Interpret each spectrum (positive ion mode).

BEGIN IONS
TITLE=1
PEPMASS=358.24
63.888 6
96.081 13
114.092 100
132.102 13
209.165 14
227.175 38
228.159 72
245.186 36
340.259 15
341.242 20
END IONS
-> By mass alone: 132.102 C6H14NO2+, 114.092 C6H12NO+, 96.081 C6H10N+. No confident formula. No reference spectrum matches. RT = 1.4 min

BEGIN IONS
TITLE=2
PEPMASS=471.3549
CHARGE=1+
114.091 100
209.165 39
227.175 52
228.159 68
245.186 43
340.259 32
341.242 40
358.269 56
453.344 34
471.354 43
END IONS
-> By mass alone: 114.091 C6H12NO+. No confident formula. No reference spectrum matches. RT = 1.7 min

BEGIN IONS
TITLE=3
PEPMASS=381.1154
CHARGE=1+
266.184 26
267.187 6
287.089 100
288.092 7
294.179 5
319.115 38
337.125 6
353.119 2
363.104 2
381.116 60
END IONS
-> No confident formula. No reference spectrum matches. RT = 1.5 min

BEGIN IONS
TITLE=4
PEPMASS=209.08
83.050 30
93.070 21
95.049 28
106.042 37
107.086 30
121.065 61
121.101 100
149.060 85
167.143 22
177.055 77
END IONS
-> By mass alone: 121.065 C8H9O+, 107.086 C8H11+, 95.049 C6H7O+, 93.070 C7H9+, 83.050 C5H7O+. No confident formula. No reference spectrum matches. RT = 1.4 min

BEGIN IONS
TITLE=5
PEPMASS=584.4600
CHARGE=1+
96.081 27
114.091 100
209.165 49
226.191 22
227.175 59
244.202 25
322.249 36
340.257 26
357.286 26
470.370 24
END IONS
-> Best ion formula, uncertain: C30H59N6O5+. What was isolated is the M+1 isotope of that ion. RT = 1.6 min

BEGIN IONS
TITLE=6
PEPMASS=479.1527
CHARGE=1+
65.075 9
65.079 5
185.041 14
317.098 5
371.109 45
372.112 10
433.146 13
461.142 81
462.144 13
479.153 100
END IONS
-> No confident formula. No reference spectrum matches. RT = 1.6 min

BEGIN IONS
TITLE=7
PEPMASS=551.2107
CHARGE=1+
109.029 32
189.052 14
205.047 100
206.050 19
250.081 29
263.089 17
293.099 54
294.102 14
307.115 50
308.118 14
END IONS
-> By mass alone: 109.029 C6H5O2+. No confident formula. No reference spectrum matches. RT = 1.8 min

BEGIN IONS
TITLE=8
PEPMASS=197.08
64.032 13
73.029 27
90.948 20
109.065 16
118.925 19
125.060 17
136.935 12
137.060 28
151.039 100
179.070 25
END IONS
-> By mass alone: 125.060 C7H9O2+, 109.065 C7H9O+, 73.029 C3H5O2+. No confident formula. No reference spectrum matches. RT = 1.5 min

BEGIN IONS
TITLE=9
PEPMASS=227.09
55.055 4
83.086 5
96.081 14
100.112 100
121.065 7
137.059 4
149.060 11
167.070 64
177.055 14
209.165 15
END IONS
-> By mass alone: 121.065 C8H9O+, 96.081 C6H10N+, 83.086 C6H11+. No confident formula. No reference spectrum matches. RT = 1.4 min

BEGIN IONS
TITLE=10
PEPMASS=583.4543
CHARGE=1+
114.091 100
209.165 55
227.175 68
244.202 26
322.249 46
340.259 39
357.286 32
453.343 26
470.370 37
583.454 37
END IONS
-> By mass alone: 114.091 C6H12NO+. No confident formula. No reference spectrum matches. RT = 1.6 min

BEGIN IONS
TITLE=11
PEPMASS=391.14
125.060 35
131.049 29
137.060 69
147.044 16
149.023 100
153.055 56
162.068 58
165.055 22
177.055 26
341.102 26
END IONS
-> By mass alone: 153.055 C8H9O3+, 125.060 C7H9O2+. No confident formula. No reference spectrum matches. RT = 1.6 min

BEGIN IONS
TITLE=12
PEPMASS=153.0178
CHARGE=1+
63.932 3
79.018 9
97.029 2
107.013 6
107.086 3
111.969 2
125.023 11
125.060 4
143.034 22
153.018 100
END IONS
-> By mass alone: 125.023 C6H5O3+, 97.029 C5H5O2+, 79.018 C5H3O+. No confident formula. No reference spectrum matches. RT = 1.6 min

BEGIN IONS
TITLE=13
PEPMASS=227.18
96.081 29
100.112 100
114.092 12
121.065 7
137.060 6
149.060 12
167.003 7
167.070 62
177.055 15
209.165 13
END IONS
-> No confident formula. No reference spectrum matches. RT = 1.4 min

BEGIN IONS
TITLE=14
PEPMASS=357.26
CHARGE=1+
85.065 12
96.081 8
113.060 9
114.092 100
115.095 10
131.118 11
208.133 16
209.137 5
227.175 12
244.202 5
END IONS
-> By mass alone: 131.118 C6H15N2O+, 114.092 C6H12NO+, 113.060 C6H9O2+, 96.081 C6H10N+, 85.065 C5H9O+. No confident formula. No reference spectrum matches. RT = 1.6 min

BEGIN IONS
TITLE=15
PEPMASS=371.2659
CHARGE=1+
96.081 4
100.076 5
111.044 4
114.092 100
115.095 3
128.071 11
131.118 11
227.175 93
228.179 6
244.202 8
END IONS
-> By mass alone: 131.118 C6H15N2O+, 128.071 C6H10NO2+, 114.092 C6H12NO+, 100.076 C5H10NO+. No confident formula. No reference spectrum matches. RT = 1.3 min

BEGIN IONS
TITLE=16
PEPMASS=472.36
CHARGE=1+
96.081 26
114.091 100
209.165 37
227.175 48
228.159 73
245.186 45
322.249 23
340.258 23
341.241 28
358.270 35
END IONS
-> By mass alone: 114.091 C6H12NO+, 96.081 C6H10N+. No confident formula. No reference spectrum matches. RT = 1.7 min

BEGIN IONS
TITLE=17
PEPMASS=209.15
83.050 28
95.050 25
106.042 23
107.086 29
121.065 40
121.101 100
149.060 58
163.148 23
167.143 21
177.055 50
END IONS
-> No confident formula. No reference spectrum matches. RT = 1.4 min

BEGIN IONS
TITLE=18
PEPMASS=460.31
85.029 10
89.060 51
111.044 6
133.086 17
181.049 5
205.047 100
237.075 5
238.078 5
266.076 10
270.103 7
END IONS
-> By mass alone: 133.086 C6H13O3+, 111.044 C6H7O2+, 89.060 C4H9O2+, 85.029 C4H5O2+. Possible markers: 133.086 (polyethylene glycol unit), 89.060 (polyethylene glycol unit). No confident formula. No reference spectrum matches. RT = 1.7 min

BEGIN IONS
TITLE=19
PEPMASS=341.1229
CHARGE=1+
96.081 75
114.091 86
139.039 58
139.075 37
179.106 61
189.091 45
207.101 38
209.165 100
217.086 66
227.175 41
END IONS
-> By mass alone: 139.039 C7H7O3+, 114.091 C6H12NO+, 96.081 C6H10N+. No confident formula. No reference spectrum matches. RT = 1.4 min

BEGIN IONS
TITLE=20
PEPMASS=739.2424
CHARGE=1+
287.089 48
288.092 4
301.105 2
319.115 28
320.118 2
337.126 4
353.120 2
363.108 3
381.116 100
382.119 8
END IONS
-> No confident formula. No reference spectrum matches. RT = 1.5 min

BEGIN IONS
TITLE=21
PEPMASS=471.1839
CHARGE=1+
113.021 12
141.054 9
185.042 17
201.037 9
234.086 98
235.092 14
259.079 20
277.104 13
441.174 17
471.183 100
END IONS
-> No confident formula. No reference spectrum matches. RT = 1.6 min

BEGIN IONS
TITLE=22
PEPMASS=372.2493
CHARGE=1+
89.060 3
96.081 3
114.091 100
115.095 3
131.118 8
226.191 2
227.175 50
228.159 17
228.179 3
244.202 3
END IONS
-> By mass alone: 131.118 C6H15N2O+, 114.091 C6H12NO+. No confident formula. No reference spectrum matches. RT = 1.6 min

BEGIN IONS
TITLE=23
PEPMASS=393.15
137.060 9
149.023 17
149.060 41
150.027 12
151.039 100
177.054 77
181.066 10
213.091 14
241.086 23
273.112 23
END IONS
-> No confident formula. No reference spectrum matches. RT = 1.7 min

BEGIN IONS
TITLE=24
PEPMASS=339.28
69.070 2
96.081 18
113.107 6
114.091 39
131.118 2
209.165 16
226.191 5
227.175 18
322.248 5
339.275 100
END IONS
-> By mass alone: 114.091 C6H12NO+, 113.107 C6H13N2+, 96.081 C6H10N+, 69.070 C5H9+. No confident formula. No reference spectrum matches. RT = 1.4 min

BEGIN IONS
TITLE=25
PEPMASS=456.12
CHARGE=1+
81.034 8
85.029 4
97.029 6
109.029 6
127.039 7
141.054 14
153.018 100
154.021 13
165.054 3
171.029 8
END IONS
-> By mass alone: 141.054 C7H9O3+, 127.039 C6H7O3+, 109.029 C6H5O2+, 97.029 C5H5O2+, 81.034 C5H5O+. No confident formula. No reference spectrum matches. RT = 1.6 min

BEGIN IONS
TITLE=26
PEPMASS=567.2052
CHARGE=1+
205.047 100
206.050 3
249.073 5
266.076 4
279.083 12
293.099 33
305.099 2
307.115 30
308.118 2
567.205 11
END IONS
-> No confident formula. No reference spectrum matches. RT = 1.4 min

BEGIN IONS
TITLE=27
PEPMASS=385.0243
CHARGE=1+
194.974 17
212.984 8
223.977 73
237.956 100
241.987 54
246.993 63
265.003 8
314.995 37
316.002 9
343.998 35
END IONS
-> Reads as iron adduct ion (FeC17H15NO6+). RT = 1.3 min

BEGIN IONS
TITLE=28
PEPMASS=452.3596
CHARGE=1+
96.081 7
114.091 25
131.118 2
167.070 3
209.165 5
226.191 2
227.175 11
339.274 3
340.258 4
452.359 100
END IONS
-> By mass alone: 131.118 C6H15N2O+, 114.091 C6H12NO+, 96.081 C6H10N+. No confident formula. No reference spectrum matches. RT = 1.7 min

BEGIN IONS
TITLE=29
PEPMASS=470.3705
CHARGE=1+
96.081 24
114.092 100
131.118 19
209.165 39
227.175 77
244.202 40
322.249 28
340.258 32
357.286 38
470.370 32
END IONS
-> By mass alone: 131.118 C6H15N2O+, 114.092 C6H12NO+, 96.081 C6H10N+. No confident formula. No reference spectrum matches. RT = 1.4 min

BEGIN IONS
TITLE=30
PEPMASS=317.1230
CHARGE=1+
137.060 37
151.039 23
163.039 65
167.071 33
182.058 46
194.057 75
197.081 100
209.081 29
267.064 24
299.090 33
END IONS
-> No confident formula. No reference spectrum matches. RT = 1.5 min

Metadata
Species: Euphorbiaceae
Acquired on: Q-Exactive Plus
Preparation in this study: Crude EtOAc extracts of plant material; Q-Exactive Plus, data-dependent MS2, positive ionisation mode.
Method: Q-Exactive Plus, ddMS2, positive mode
Material: plant crude extract
Extract: ethyl acetate
Setting: New Caledonia
Data set: New Caledonian Euphorbiaceae part1
